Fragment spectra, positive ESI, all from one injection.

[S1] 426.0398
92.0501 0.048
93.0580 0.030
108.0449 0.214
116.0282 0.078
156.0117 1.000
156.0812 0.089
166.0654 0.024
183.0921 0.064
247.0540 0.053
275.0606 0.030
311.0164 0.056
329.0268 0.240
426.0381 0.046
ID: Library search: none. Formula: undetermined. RT = 419 s

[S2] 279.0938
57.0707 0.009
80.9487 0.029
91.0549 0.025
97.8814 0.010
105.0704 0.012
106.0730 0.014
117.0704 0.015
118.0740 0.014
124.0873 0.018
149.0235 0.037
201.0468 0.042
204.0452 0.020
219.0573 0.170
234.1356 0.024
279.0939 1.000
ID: Best ion formula, uncertain: C18H16OP+. This scan alone may not settle the call. RT = 539 s

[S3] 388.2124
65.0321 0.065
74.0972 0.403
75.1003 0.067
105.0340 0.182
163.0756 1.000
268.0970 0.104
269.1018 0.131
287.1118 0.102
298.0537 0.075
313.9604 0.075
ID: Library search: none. Formula candidates: C22H30NO5+, score 0.56. Under C22H30NO5+: assigned ions: 163.0756 C10H11O2+, 105.0340 C7H5O+, 74.0972 C4H12N+. RT = 671 s

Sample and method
Instrument: Q Exactive
Preparation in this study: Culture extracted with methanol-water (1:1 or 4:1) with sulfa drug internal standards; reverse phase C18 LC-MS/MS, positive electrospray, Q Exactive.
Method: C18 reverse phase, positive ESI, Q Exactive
Run type: pooled QC
Project: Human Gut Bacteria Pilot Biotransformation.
Tags: biotransformation, hamburger
